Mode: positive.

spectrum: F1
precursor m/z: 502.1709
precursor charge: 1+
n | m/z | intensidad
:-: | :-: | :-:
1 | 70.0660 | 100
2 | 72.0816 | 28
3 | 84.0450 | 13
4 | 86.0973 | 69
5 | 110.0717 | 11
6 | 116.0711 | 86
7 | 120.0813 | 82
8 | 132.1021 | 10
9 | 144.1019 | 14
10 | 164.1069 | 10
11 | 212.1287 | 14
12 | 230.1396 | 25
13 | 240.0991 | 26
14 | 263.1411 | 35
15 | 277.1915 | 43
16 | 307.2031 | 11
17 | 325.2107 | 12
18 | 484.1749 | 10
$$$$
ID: Low-mass fragments fit 132.1021 C6H14NO2+, 120.0813 C8H10N+, 116.0711 C5H10NO2+, 110.0717 C5H8N3+, 86.0973 C5H12N+, 84.0450 C4H6NO+, 72.0816 C4H10N+, 70.0660 C4H8N+. Often a marker: 120.0813 (phenylalanine immonium), 86.0973 (leucine or isoleucine immonium), 70.0660 (proline immonium); isomers are possible. No confident formula. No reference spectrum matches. Observed at 8.4 min.

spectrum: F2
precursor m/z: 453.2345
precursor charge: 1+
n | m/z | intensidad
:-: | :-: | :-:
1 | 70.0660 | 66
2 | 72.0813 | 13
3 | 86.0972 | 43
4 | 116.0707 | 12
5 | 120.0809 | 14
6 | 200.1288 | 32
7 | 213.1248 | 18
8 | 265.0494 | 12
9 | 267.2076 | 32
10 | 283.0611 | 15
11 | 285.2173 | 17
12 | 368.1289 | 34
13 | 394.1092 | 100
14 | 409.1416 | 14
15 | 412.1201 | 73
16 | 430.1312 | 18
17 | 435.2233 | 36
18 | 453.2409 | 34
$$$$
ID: Low-mass fragments fit 120.0809 C8H10N+, 116.0707 C5H10NO2+, 86.0972 C5H12N+, 72.0813 C4H10N+, 70.0660 C4H8N+. Often a marker: 86.0972 (leucine or isoleucine immonium), 70.0660 (proline immonium); isomers are possible. No confident formula. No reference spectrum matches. Observed at 8.4 min.

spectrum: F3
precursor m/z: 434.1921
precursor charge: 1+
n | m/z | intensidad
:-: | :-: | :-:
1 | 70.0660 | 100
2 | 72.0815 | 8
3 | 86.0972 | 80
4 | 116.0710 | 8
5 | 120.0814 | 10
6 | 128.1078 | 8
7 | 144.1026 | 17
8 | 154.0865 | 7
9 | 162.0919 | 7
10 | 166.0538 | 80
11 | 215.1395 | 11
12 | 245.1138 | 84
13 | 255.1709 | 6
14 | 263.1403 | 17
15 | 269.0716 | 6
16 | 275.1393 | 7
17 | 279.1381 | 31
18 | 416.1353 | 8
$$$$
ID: Ranked ion formulas (unconfirmed): C21H28N3O7+ (91% of fragment height). If right, neutral C21H27N3O7, [M+H]+. Under C21H28N3O7+: main product ions: 263.1403 C14H19N2O3+, 255.1709 C13H23N2O3+, 245.1138 C10H17N2O5+, 215.1395 C10H19N2O3+, 162.0919 C10H12NO+, 154.0865 C8H12NO2+, 144.1026 C7H14NO2+, 128.1078 C7H14NO+, 120.0814 C8H10N+, 116.0710 C5H10NO2+, 86.0972 C5H12N+, 72.0815 C4H10N+, 70.0660 C4H8N+. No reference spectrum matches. Observed at 8.4 min.

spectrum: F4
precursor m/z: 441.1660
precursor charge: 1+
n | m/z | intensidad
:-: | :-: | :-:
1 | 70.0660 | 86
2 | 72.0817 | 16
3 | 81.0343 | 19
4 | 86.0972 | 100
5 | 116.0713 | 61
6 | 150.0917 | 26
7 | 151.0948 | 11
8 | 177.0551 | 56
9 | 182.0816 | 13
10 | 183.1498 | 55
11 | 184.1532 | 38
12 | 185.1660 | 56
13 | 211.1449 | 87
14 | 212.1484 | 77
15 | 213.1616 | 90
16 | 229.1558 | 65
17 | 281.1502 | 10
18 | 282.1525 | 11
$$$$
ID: Low-mass fragments fit 150.0917 C9H12NO+, 116.0713 C5H10NO2+, 86.0972 C5H12N+, 81.0343 C5H5O+, 72.0817 C4H10N+, 70.0660 C4H8N+. Often a marker: 86.0972 (leucine or isoleucine immonium), 70.0660 (proline immonium); isomers are possible. Ranked ion formulas (unconfirmed): C18H30N2NaO7S+ (90% of fragment height). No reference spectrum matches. Observed at 8.4 min.

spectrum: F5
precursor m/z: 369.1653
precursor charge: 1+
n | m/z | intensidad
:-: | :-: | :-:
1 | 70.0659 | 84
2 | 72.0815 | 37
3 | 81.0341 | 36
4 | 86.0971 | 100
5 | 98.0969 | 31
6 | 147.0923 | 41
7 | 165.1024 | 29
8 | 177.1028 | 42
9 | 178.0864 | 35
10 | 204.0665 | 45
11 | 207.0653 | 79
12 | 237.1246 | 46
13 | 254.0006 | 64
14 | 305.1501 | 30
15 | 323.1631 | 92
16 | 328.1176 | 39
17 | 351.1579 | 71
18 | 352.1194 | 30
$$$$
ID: C17H25N2O7+; most likely C17H24N2O7 as [M+H]+. No structure assigned. (p = 0.71). Observed at 8.4 min.
Assigned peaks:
m/z 70.0659 C4H8N+
m/z 72.0815 C4H10N+
m/z 81.0341 C5H5O+
m/z 86.0971 C5H12N+
m/z 98.0969 C6H12N+
m/z 147.0923 C9H11N2+
m/z 165.1024 C9H13N2O+
m/z 177.1028 C10H13N2O+ loss of C7H12O6
m/z 178.0864 C10H12NO2+ loss of C7H13NO5
m/z 204.0665 C11H10NO3+ loss of C6H15NO4
m/z 207.0653 C11H11O4+ loss of C6H14N2O3
m/z 237.1246 C12H17N2O3+ loss of C5H8O4
m/z 305.1501 C16H21N2O4+ loss of CH2O2 + H2O
m/z 351.1579 C17H23N2O6+ loss of H2O

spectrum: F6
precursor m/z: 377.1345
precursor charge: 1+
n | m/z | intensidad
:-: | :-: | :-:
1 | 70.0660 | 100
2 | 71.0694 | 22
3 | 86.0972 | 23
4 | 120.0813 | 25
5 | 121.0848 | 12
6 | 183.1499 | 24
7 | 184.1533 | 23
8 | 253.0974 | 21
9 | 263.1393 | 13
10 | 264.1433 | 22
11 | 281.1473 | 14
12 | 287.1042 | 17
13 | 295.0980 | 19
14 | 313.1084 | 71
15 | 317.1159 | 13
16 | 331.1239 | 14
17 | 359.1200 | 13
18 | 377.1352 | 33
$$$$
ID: Neutral losses: C2H4O2 to 317.1159. Low-mass fragments fit 120.0813 C8H10N+, 86.0972 C5H12N+, 70.0660 C4H8N+. Often a marker: 120.0813 (phenylalanine immonium), 86.0972 (leucine or isoleucine immonium), 70.0660 (proline immonium); isomers are possible. No confident formula. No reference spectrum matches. Observed at 8.4 min.

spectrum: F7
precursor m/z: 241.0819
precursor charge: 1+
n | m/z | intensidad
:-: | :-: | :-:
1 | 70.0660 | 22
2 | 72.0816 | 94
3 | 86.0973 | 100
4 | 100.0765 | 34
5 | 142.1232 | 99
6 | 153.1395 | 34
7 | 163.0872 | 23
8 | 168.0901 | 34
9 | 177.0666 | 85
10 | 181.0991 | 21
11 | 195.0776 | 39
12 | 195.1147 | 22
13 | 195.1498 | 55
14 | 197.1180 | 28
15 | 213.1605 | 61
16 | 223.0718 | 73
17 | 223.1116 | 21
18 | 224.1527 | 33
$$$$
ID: Neutral losses: H2O to 223.0718, CH2O2 to 195.0776, CH2O2 + H2O to 177.0666. Low-mass fragments fit 100.0765 C5H10NO+, 86.0973 C5H12N+, 72.0816 C4H10N+, 70.0660 C4H8N+. Often a marker: 86.0973 (leucine or isoleucine immonium), 70.0660 (proline immonium); isomers are possible. No confident formula. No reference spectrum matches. Observed at 8.4 min.

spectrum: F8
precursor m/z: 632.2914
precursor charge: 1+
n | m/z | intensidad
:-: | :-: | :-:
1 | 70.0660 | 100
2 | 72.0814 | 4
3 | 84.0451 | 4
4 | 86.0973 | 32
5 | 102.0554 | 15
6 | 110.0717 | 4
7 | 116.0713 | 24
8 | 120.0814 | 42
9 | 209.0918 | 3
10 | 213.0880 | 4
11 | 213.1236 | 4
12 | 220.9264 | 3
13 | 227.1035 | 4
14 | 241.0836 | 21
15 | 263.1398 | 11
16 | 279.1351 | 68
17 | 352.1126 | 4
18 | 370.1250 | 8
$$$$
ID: Low-mass fragments fit 120.0814 C8H10N+, 116.0713 C5H10NO2+, 102.0554 C4H8NO2+, 86.0973 C5H12N+, 70.0660 C4H8N+. Often a marker: 120.0814 (phenylalanine immonium), 86.0973 (leucine or isoleucine immonium), 70.0660 (proline immonium); isomers are possible. No confident formula. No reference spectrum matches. Observed at 8.4 min.

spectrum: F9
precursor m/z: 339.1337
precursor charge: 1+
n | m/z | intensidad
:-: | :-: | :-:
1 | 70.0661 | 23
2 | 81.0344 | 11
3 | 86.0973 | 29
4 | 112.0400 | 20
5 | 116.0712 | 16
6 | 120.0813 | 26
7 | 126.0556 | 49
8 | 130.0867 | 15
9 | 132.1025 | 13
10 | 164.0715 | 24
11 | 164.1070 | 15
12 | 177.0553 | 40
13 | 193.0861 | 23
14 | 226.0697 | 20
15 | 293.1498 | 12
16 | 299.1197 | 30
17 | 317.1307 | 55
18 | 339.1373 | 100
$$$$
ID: Low-mass fragments fit 132.1025 C6H14NO2+, 130.0867 C6H12NO2+, 126.0556 C6H8NO2+, 120.0813 C8H10N+, 116.0712 C5H10NO2+, 112.0400 C5H6NO2+, 86.0973 C5H12N+, 81.0344 C5H5O+. Often a marker: 120.0813 (phenylalanine immonium), 86.0973 (leucine or isoleucine immonium); isomers are possible. No confident formula. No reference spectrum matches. Observed at 8.4 min.

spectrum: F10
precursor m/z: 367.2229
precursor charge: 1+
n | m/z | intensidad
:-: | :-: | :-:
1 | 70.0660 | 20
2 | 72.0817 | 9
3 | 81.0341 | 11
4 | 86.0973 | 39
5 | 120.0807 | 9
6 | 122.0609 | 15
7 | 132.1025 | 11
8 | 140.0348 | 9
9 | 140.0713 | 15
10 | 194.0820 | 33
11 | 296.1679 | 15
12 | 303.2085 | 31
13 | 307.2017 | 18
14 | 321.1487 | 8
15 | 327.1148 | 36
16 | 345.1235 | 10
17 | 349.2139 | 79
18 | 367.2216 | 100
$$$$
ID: Neutral losses: H2O to 349.2139, CH2O2 + H2O to 303.2085. Low-mass fragments fit 140.0713 C7H10NO2+, 140.0348 C6H6NO3+, 132.1025 C6H14NO2+, 122.0609 C7H8NO+, 120.0807 C8H10N+, 86.0973 C5H12N+, 81.0341 C5H5O+, 72.0817 C4H10N+. Often a marker: 86.0973 (leucine or isoleucine immonium); isomers are possible. No confident formula. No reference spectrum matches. Observed at 8.4 min.

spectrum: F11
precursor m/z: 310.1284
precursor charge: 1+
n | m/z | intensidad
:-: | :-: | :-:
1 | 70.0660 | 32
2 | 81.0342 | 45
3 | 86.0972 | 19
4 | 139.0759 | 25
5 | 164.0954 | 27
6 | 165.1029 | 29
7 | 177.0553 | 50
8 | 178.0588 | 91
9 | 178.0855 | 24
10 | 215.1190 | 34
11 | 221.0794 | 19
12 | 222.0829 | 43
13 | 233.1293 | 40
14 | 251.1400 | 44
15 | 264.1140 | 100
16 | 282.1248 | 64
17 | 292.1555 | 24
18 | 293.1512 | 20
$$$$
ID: Low-mass fragments fit 165.1029 C9H13N2O+, 86.0972 C5H12N+, 81.0342 C5H5O+, 70.0660 C4H8N+. Often a marker: 86.0972 (leucine or isoleucine immonium), 70.0660 (proline immonium); isomers are possible. No confident formula. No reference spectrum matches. Observed at 8.4 min.

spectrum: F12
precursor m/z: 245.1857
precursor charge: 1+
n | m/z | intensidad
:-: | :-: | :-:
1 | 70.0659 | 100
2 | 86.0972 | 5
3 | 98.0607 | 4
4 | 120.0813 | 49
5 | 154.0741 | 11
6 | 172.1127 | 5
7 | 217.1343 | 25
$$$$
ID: C12H25N2O3+; most likely C12H24N2O3 as [M+H]+. No structure assigned. Class: Carboxylic acids and derivatives. (p = 0.90). Observed at 8.4 min.
Candidates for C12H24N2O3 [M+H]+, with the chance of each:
Isoleucylisoleucine, CCC(C)C(N)C(=O)NC(C(=O)O)C(C)CC (0.08)
H-Leu-Ile-OH, CCC(C)C(NC(=O)C(N)CC(C)C)C(=O)O (0.06)
Leucylleucine, CC(C)CC(N)C(=O)NC(CC(C)C)C(=O)O (0.05)
H-Ile-Leu-OH, CCC(C)C(N)C(=O)NC(CC(C)C)C(=O)O (0.04)
other (0.77)
Assigned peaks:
m/z 70.0659 C4H8N+ loss of C8H17NO3
m/z 86.0972 C5H12N+ loss of C7H13NO3
m/z 120.0813 C8H10N+ loss of C4H15NO3

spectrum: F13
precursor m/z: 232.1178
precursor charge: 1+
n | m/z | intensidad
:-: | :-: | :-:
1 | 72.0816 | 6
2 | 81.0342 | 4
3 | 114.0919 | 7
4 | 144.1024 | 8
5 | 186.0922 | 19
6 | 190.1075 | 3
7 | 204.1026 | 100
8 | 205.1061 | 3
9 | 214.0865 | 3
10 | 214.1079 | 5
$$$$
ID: Best ion formula, uncertain: C10H18NO5+. The call may need more than this one scan. Some main peaks are unassigned, so the spectrum may be mixed. Observed at 8.4 min.

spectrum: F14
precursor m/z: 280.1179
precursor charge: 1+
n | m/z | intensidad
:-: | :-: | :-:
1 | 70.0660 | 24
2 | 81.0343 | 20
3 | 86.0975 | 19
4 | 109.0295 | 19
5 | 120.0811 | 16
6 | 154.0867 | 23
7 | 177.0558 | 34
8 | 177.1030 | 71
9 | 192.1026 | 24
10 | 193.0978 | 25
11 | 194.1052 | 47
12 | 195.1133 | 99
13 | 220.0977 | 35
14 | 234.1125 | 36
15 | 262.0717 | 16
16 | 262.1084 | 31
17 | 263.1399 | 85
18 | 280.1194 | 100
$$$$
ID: Best ion formula, uncertain: C14H18NO5+. Observed at 8.4 min.

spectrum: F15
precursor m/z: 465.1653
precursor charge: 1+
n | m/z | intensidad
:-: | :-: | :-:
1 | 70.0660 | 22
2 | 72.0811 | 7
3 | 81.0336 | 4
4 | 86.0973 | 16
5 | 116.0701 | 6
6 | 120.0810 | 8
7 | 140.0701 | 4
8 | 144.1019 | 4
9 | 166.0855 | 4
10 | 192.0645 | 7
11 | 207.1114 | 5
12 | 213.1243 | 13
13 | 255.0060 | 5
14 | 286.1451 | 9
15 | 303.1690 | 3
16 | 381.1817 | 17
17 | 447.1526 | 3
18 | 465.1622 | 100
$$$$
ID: Low-mass fragments fit 120.0810 C8H10N+, 86.0973 C5H12N+, 81.0336 C5H5O+, 72.0811 C4H10N+, 70.0660 C4H8N+. Often a marker: 120.0810 (phenylalanine immonium), 86.0973 (leucine or isoleucine immonium), 70.0660 (proline immonium); isomers are possible. No confident formula. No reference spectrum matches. Observed at 8.4 min.

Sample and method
Source given for the study: cereal vinegar sediment (food)
Acquired on: Q Exactive HF-X
Run details: material: cereal vinegar sediment; extract: 80% methanol; method: positive mode, HSS T3, Q Exactive HF-X
Data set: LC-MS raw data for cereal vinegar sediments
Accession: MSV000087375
